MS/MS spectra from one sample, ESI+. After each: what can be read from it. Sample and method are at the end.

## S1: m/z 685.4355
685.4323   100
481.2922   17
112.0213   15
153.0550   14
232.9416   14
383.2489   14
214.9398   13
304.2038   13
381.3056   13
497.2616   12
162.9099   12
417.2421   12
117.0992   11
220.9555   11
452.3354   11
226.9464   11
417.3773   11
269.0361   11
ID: Ion formula C42H63NaO4P+; adduct and structure open. This ion alone may not settle the call. Eluted at 10.6 min.

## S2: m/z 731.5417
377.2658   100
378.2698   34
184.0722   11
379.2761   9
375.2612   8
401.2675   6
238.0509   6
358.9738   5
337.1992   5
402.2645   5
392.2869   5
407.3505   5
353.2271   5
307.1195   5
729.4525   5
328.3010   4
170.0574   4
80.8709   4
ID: Ion formula C42H76NaO8+; adduct and structure open. This scan alone may not settle the call. Estimated probability 0.91. Eluted at 8.1 min.
Peak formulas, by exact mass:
184.0722 = C9H12O4+•
307.1195 = C16H19O6+
353.2271 = C27H29+
377.2658 = C21H38NaO4+

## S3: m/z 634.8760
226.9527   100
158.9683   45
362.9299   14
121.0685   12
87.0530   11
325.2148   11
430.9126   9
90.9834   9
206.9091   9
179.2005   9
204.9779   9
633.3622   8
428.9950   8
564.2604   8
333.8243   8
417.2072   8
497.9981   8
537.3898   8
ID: Reads as inorganic or metal-containing ion. This scan alone may not settle the call. Estimated probability 0.78. Eluted at 13.2 min.

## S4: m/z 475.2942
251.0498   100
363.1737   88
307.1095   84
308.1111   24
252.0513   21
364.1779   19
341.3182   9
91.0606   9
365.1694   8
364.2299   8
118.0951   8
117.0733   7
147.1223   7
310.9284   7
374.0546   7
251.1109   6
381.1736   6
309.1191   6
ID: Likely formula C28H43O4P ([M+H]+, ion C28H44O4P+). This scan alone may not settle the call. Estimated probability 0.72. Eluted at 8.6 min.
Chance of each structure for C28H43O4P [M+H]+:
CC(C)(C)CC(C)(C)c1ccc(OP(=O)(O)Oc2ccc(C(C)(C)CC(C)(C)C)cc2)cc1, p=0.31
bis(2,4-ditert-butylphenyl) hydrogen phosphate, CC(C)(C)c1ccc(OP(=O)(O)Oc2ccc(C(C)(C)C)cc2C(C)(C)C)c(C(C)(C)C)c1, p=0.09
bis(4-octylphenyl) hydrogen phosphate, CCCCCCCCc1ccc(OP(=O)(O)Oc2ccc(CCCCCCCC)cc2)cc1, p=0.04
CC(C)(C)CC(C)(C)c1ccccc1OP(=O)(O)Oc1ccccc1C(C)(C)CC(C)(C)C, p=0.03
none of these, p=0.53
Peak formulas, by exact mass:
307.1095 = C16H20O4P+ (C12H24 lost)
341.3182 = C25H41+ (C3H3O4P lost)
363.1737 = C20H28O4P+ (C8H16 lost)

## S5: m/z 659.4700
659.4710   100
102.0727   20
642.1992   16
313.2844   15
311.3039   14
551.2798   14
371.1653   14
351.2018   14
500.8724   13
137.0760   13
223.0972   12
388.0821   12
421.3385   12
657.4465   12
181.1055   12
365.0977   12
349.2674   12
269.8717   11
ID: Best ion formula, uncertain: C34H68NaO10+. This ion alone may not settle the call. Much of the strong signal is not assigned to this ion. Eluted at 9.6 min.

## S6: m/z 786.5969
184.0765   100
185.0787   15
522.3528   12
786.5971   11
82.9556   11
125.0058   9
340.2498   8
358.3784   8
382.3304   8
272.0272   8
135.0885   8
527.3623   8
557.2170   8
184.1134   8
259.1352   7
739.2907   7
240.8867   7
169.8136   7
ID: Best ion formula, uncertain: C44H85NO8P+. Class: Glycerophospholipids. Estimated probability 0.89. Eluted at 9.0 min.
Peak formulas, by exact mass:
184.0765 = C12H10NO+
340.2498 = C19H34NO4+
382.3304 = C23H44NO3+
522.3528 = C26H53NO7P+
786.5971 = precursor

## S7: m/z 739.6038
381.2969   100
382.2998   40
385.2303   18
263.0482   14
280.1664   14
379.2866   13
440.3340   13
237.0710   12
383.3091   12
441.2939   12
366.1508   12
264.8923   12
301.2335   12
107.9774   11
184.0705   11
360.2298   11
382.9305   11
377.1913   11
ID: Ion formula C42H84NaO8+; adduct and structure open. This scan alone may not settle the call. Eluted at 9.3 min.

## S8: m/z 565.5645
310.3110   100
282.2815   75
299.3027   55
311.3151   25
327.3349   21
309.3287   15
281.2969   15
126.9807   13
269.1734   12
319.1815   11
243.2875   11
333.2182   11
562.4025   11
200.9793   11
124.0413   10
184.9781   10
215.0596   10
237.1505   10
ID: Best ion formula, uncertain: C36H73N2O2+. Eluted at 11.0 min.

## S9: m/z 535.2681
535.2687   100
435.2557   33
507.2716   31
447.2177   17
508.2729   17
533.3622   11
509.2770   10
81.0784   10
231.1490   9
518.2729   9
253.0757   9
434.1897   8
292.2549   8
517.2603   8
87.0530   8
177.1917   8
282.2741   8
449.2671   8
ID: Neutral losses: H2O to 517.2603, CO to 507.2716, C3H2O3 to 449.2671. No formula scored well. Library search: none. Eluted at 9.2 min.

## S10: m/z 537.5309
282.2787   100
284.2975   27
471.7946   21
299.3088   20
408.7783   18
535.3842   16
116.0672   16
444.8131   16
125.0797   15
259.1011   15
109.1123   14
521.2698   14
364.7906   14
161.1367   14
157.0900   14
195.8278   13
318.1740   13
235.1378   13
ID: Best ion formula, uncertain: C34H69N2O2+. This scan alone may not settle the call. Much of the strong signal is not assigned to this ion. Eluted at 10.7 min.

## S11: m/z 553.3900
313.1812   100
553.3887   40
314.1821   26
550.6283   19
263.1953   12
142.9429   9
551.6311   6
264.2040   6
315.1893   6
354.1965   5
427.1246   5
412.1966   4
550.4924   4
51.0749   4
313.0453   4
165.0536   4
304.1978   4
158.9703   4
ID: Best ion formula, uncertain: C30H58NaO5S+. This scan alone may not settle the call. Estimated probability 0.65. Eluted at 11.1 min.
Chance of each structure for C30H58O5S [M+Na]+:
Didodecyl 3,3'-sulphinylbispropionate, CCCCCCCCCCCCOC(=O)CC[S+]([O-])CCC(=O)OCCCCCCCCCCCC, p=0.20
none of these, p=0.80
Peak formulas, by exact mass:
313.1812 = C15H30NaO3S+
553.3887 = precursor

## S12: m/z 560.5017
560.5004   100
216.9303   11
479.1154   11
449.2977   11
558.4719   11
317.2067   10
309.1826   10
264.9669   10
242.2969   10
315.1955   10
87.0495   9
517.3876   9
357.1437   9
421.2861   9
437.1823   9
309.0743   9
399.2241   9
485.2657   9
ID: Ion formula C34H67NNaO3+; adduct and structure open. This ion alone may not settle the call. Eluted at 12.8 min.

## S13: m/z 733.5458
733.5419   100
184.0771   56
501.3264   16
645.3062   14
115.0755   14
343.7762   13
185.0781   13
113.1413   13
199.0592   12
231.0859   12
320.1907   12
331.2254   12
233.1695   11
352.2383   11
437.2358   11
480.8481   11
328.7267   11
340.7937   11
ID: Small ions: 115.0755 C6H11O2+. No formula scored well. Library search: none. Eluted at 10.0 min.

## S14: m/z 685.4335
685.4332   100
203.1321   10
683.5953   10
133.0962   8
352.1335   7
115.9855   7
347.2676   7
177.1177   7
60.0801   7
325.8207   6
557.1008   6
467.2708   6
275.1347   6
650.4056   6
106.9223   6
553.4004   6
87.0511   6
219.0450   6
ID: Ion formula C42H63NaO4P+; adduct and structure open. This ion alone may not settle the call. Eluted at 10.1 min.

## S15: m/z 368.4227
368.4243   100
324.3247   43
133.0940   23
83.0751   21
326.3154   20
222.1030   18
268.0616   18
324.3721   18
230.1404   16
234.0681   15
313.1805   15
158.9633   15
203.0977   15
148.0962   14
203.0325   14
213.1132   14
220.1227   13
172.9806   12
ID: Best ion formula, uncertain: C25H54N+. This scan alone may not settle the call. Much of the strong signal is not assigned to this ion. Eluted at 13.2 min.

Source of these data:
Organism: Mus musculus
MS platform: maXis
Extract: ethanol-water (9:1)
Health: healthy
Genotype: germ free
Sex: female
Method: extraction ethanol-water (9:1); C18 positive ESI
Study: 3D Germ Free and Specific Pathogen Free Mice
Tags: mouse
